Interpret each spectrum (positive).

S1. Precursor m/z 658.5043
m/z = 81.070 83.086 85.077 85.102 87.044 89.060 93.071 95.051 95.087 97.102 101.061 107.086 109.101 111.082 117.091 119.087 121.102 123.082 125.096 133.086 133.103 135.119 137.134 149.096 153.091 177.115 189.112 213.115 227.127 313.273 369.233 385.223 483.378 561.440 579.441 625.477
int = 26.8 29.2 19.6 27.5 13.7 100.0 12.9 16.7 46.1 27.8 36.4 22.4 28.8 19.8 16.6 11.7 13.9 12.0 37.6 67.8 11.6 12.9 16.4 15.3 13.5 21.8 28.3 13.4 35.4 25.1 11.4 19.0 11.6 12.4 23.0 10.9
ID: Small ions: 117.091 C6H13O2+, 109.101 C8H13+, 107.086 C8H11+, 97.102 C7H13+, 89.060 C4H9O2+, 87.044 C4H7O2+, 85.102 C6H13+, 83.086 C6H11+, 81.070 C6H9+. No formula scored well. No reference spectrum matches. tR 365 s.

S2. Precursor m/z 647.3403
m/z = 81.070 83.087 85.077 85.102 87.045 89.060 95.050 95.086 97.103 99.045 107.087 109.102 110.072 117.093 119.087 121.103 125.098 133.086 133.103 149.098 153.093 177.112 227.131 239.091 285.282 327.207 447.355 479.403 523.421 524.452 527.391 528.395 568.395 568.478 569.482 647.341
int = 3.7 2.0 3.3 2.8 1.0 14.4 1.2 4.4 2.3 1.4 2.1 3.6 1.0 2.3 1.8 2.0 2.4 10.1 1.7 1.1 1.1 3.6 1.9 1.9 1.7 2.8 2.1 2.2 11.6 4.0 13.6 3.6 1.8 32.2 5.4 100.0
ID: Small ions: 109.102 C8H13+, 95.086 C7H11+, 89.060 C4H9O2+, 81.070 C6H9+. No formula scored well. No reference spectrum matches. tR 365 s.

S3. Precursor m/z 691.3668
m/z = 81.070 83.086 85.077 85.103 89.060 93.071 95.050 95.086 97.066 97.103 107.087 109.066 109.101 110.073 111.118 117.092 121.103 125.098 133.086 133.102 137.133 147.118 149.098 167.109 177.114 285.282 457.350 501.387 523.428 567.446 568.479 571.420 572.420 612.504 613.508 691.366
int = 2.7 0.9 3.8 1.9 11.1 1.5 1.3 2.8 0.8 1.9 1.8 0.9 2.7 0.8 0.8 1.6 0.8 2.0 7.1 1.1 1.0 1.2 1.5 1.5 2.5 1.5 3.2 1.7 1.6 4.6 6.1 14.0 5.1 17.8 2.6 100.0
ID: Small ions: 137.133 C10H17+, 109.101 C8H13+, 95.086 C7H11+, 89.060 C4H9O2+, 85.077 C4H9N2+, 81.070 C6H9+. No formula scored well. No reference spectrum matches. tR 365 s.

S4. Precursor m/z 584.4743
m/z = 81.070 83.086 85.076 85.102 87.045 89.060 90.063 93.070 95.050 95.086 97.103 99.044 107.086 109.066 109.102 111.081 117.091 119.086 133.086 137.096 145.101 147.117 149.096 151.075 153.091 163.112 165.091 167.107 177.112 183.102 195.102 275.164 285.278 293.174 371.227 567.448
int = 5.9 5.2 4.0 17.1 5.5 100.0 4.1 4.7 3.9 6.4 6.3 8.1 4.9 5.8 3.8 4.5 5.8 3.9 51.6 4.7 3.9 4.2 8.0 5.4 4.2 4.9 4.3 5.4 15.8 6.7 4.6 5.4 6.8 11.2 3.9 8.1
annotation = [C6H9+] [C6H11+] - [C6H13+] - [C4H9O2+] - [C7H9+] - [C7H11+] - [C5H7O2+] [C8H11+] - - [C7H11O+] [C6H13O2+] - - [C9H13O+] - [C11H15+] - [C9H11O2+] - [C11H15O+] [C10H13O2+] [C10H15O2+] [C8H17O4+] [C10H15O3+] [C11H15O3+] [C17H23O3+] [C18H37O2+] [C17H25O4+] - [C30H63O9+ (NH3 lost)]
ID: C30H66NO9+; most likely C30H62O9 as [M+NH4]+. No structure assigned. This scan alone may not settle the call. tR 364 s.
Structure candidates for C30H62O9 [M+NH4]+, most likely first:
- 0.37 CCCCCCCCCCCCCCOCCOCCOCCOCCOCCOCCOCCOCCO
- 0.63 none of these

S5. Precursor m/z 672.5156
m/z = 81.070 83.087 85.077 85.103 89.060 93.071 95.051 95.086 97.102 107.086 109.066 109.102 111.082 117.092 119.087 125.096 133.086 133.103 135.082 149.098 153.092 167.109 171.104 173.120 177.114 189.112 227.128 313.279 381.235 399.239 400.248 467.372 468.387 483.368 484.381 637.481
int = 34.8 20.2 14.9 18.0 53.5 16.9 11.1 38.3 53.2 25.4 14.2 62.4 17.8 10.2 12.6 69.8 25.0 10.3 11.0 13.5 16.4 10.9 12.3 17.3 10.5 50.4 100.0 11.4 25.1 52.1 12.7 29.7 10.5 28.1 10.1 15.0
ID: Mass differences fit H2O + NH3 to 637.481. Small ions: 109.102 C8H13+, 107.086 C8H11+, 97.102 C7H13+, 95.086 C7H11+, 93.071 C7H9+, 89.060 C4H9O2+, 81.070 C6H9+. No formula scored well. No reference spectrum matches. tR 367 s.

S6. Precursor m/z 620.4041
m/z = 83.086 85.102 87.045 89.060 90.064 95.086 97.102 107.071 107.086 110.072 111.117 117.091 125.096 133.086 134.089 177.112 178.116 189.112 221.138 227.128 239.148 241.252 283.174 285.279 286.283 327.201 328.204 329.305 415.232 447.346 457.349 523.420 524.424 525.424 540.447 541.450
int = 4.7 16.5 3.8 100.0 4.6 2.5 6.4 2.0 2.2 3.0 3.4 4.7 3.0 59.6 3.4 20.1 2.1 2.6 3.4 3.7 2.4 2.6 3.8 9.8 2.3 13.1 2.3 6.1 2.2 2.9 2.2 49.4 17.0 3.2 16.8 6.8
annotation = [C6H11+] [C6H13+] - [C4H9O2+] - - [C7H13+] - - - - [C6H13O2+] - - - [C8H17O4+] - - - - - - - [C18H37O2+] - [C14H31O8+] - [C20H41O3+] - - - [C28H59O8+ (H3NO3S lost)] - - - -
ID: [M+NH4]+ of C28H58O11S; probably CCCCCCCCCCCCCCOCCOCCOCCOCCOCCOCCOCCOS(=O)(=O)O or a near isomer. Likely class: Organic sulfuric acids and derivatives. tR 364 s.
Structure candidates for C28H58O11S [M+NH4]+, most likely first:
- 0.71 CCCCCCCCCCCCCCOCCOCCOCCOCCOCCOCCOCCOS(=O)(=O)O
- 0.29 none of these

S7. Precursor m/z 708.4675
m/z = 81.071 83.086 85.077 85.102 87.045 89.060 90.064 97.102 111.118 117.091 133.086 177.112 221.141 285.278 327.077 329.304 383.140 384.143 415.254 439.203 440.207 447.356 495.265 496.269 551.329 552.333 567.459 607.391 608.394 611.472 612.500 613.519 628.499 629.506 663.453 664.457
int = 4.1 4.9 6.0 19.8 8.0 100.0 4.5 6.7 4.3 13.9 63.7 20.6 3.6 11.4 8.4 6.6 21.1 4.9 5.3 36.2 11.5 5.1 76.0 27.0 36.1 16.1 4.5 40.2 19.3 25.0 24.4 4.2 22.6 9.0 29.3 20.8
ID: Small ions: 117.091 C6H13O2+, 97.102 C7H13+, 89.060 C4H9O2+, 87.045 C4H7O2+, 85.102 C6H13+, 85.077 C4H9N2+. No formula scored well. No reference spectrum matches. tR 366 s.

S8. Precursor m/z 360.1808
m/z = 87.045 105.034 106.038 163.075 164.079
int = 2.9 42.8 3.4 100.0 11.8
annotation = - [C7H5O+] - [C10H11O2+] -
ID: [M+NH4]+ of C20H22O5; best candidate, uncertain: Di(propylene glycol) dibenzoate, CC(COCC(C)OC(=O)c1ccccc1)OC(=O)c1ccccc1. Likely class: Benzene and substituted derivatives. tR 368 s.
Structure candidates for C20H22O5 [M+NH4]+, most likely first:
- 0.63 Di(propylene glycol) dibenzoate, CC(COCC(C)OC(=O)c1ccccc1)OC(=O)c1ccccc1
- 0.14 2-(2-benzoyloxypropoxy)propyl benzoate, CC(COC(=O)c1ccccc1)OCC(C)OC(=O)c1ccccc1
- 0.06 2-(1-benzoyloxypropan-2-yloxy)propyl benzoate, CC(COC(=O)c1ccccc1)OC(C)COC(=O)c1ccccc1
- 0.04 3-(3-benzoyloxypropoxy)propyl benzoate, O=C(OCCCOCCCOC(=O)c1ccccc1)c1ccccc1
- 0.13 none of these

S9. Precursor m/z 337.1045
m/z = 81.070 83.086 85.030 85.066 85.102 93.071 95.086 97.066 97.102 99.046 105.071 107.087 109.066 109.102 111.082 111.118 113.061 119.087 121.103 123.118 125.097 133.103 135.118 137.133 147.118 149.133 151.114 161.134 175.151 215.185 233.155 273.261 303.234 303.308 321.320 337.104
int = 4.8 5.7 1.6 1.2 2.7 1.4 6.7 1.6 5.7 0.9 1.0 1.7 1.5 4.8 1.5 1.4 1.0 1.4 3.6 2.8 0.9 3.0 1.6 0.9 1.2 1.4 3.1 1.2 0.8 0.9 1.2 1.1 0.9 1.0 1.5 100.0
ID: The ion is C18H18NaO5+. Another ion of the same compound would help confirm this. tR 364 s.

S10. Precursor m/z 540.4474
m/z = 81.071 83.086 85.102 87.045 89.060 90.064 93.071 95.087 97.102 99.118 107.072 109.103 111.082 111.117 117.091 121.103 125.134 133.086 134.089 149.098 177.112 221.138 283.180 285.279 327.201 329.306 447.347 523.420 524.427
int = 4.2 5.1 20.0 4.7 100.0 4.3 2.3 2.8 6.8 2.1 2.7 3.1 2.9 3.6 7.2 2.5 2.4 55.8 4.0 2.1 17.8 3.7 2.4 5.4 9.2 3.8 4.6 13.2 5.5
annotation = [C6H9+] [C6H11+] [C6H13+] - - - - - [C7H13+] - - - - - [C6H13O2+] - - - - - - - - [C18H37O2+] [C14H31O8+] - - [C28H59O8+ (NH3 lost)] -
ID: [M+NH4]+ of C28H58O8; a weak lead is CCCCCCCCCCCCCCOCCOCCOCCOCCOCCOCCOCCO or something close to it. Likely class: Organooxygen compounds. tR 364 s.
Structure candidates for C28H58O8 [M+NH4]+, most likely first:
- 0.52 CCCCCCCCCCCCCCOCCOCCOCCOCCOCCOCCOCCO
- 0.48 none of these

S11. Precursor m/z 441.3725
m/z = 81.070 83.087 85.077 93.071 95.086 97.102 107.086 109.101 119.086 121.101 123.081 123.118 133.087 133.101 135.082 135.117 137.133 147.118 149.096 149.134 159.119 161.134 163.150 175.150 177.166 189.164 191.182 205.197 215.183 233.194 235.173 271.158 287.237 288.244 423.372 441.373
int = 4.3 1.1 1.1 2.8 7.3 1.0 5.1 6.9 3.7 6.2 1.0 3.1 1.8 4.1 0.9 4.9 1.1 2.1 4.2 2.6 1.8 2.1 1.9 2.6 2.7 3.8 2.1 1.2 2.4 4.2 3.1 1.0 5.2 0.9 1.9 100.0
annotation = [C6H9+] - - - [C7H11+] - [C8H11+] [C8H13+] [C9H11+] - - - - - - [C10H15+] [C10H17+] - - - - - - - - [C14H21+] - - - - - - [C20H31O+] [C20H32O+•] - [precursor]
ID: [M+H]+ of C30H48O2; probably 11-oxo-alpha-amyrin, CC1CCC2(C)CCC3(C)C(=CC(=O)C4C5(C)CCC(O)C(C)(C)C5CCC43C)C2C1C or a near isomer. Likely class: Prenol lipids. tR 366 s.
Structure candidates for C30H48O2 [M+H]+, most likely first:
- 0.28 11-oxo-beta-amyrin, CC1(C)CCC2(C)CCC3(C)C(=CC(=O)C4C5(C)CCC(O)C(C)(C)C5CCC43C)C2C1
- 0.17 11-oxo-alpha-amyrin, CC1CCC2(C)CCC3(C)C(=CC(=O)C4C5(C)CCC(O)C(C)(C)C5CCC43C)C2C1C
- 0.55 none of these

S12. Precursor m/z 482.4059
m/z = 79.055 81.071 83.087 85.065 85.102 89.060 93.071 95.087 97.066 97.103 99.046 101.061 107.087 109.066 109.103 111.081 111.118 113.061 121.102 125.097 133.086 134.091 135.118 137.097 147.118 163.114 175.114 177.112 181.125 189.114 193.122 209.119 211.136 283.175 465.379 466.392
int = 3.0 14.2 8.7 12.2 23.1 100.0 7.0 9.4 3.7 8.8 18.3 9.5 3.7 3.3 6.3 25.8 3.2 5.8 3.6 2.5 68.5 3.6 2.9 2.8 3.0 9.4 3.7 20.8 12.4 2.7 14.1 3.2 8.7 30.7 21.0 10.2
annotation = - [C6H9+] - [C5H9O+] [C6H13+] - - - - - - - - - - [C7H11O+] - - - - - - - - - - - - - - [C12H17O2+] - - [C12H27O7+] [C25H53O7+ (NH3 lost)] -
ID: C25H56NO7+; most likely C25H52O7 as [M+NH4]+. No structure assigned. Likely class: Organooxygen compounds. This scan alone may not settle the call. tR 368 s.
Structure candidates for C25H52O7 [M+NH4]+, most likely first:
- 0.30 CCCCCCCCCCCCCOCCOCCOCCOCCOCCOCCO
- 0.10 CC(C)CCCCCCCCCCOCCOCCOCCOCCOCCOCCO
- 0.60 none of these

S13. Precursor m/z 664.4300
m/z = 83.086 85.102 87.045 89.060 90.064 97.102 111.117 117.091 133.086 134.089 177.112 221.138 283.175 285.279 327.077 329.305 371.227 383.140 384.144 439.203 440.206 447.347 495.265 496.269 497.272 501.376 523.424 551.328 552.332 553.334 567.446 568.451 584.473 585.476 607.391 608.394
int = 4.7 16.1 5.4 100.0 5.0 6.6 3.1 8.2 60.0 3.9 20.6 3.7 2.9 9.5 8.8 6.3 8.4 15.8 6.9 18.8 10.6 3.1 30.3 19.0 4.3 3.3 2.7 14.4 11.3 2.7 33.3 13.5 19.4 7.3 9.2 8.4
annotation = [C6H11+] [C6H13+] [C4H7O2+] [C4H9O2+] - [C7H13+] - [C6H13O2+] - - [C8H17O4+] - - [C18H37O2+] - [C20H41O3+] [C16H35O9+] - - - - - - - - - - - - - [C30H63O9+ (H3NO3S lost)] - - - - -
ID: C30H66NO12S+; most likely C30H62O12S as [M+NH4]+. No structure assigned. Likely class: Organic sulfuric acids and derivatives. tR 364 s.
Structure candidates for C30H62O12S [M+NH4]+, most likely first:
- 0.50 CCCCCCCCCCCCCCOCCOCCOCCOCCOCCOCCOCCOCCOS(=O)(=O)O
- 0.50 none of these

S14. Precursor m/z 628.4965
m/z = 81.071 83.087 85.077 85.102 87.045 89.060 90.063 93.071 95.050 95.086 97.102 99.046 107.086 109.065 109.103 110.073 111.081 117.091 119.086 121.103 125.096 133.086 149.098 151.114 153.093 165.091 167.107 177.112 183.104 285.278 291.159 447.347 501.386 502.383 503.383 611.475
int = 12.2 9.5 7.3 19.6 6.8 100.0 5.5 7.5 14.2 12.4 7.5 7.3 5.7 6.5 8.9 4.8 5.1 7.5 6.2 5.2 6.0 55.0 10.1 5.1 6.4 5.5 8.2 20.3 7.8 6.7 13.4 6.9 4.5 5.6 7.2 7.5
annotation = - - - [C6H13+] [C4H7O2+] [C4H9O2+] - - [C6H7O+] [C7H11+] [C7H13+] - [C8H11+] [C7H9O+] - - [C7H11O+] [C6H13O2+] [C9H11+] - - - - - - [C10H13O2+] [C10H15O2+] [C8H17O4+] - - [C17H23O4+] - - - - [C32H67O10+ (NH3 lost)]
ID: C32H70NO10+; most likely C32H66O10 as [M+NH4]+. No structure assigned. This scan alone may not settle the call. tR 365 s.
Structure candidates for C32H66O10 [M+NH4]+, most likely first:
- 0.30 CCCCCCCCCCCCCCOCCOCCOCCOCCOCCOCCOCCOCCOCCO
- 0.70 none of these

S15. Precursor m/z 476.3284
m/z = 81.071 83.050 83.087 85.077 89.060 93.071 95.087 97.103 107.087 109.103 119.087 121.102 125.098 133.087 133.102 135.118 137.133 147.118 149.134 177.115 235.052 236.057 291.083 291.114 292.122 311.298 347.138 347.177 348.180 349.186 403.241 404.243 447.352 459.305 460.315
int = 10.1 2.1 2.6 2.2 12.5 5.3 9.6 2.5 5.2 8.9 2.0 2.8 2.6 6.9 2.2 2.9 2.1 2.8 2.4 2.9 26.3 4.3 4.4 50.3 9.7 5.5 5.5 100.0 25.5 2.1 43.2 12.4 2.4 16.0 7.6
annotation = [C6H9+] - - - - - - - - - - - - - - - - - - - [C12H12O3P+] - - [C16H20O3P+] - - - [C20H28O3P+] - - [C24H36O3P+ (C4H11N lost)] - - - -
ID: [M+NH4]+ of C28H43O3P; best candidate, uncertain: bis(2,4-ditert-butylphenyl) hydrogen phosphite, CC(C)(C)c1ccc(OP(O)Oc2ccc(C(C)(C)C)cc2C(C)(C)C)c(C(C)(C)C)c1. Likely class: Benzene and substituted derivatives. tR 366 s.
Structure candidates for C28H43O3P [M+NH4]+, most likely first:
- 0.55 bis(2,4-ditert-butylphenyl) hydrogen phosphite, CC(C)(C)c1ccc(OP(O)Oc2ccc(C(C)(C)C)cc2C(C)(C)C)c(C(C)(C)C)c1
- 0.45 none of these

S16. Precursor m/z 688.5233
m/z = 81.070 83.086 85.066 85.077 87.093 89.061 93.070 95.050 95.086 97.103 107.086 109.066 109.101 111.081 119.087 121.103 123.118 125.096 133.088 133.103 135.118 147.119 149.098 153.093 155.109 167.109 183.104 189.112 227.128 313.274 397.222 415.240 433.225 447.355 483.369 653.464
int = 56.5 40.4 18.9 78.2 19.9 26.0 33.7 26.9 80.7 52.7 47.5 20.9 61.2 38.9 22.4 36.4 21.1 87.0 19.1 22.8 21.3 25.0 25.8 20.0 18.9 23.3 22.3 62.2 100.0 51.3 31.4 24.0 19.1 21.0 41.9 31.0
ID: Small ions: 111.081 C7H11O+, 109.101 C8H13+, 107.086 C8H11+, 95.086 C7H11+, 95.050 C6H7O+, 93.070 C7H9+, 85.077 C4H9N2+, 83.086 C6H11+, 81.070 C6H9+. No formula scored well. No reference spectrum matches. tR 364 s.

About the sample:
Listed for the study as a whole: Homo sapiens, environmental samples
MS platform: Orbitrap (Q-Exactive)
Study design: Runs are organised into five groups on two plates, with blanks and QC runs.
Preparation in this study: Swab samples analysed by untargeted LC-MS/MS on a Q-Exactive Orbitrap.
Run details: material: swab
